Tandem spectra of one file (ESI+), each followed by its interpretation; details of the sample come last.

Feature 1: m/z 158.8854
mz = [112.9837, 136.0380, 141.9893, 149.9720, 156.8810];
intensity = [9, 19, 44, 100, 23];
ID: Reads as inorganic or metal-containing ion. (p = 0.65). It comes off at 18.6 min.

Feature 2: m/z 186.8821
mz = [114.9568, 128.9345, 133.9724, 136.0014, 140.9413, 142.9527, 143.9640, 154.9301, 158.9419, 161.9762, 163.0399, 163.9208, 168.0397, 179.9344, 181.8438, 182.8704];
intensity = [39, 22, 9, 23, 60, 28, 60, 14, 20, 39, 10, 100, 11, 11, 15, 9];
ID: Reads as inorganic or metal-containing ion. (p = 0.65). It comes off at 18.6 min.

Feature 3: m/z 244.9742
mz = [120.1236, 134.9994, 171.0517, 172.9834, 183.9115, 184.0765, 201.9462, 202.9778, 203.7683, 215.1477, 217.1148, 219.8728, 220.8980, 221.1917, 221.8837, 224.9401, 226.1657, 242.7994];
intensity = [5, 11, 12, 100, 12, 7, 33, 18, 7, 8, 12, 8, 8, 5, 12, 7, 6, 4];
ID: Reads as inorganic or metal-containing ion. (p = 0.65). It comes off at 18.9 min.

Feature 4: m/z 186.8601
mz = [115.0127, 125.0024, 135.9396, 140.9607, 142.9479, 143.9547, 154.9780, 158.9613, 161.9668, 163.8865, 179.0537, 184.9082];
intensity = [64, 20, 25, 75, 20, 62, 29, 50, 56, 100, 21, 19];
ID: Reads as inorganic or metal-containing ion. (p = 0.65). It comes off at 18.5 min.

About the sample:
Species: Fungi
Instrument: amaZon X
Preparation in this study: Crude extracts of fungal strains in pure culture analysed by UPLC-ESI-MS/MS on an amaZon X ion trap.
Sample: method: UPLC-ESI-MS/MS, amaZon X; setting: root endosphere isolate; material: crude extract of pure fungal culture
Dataset: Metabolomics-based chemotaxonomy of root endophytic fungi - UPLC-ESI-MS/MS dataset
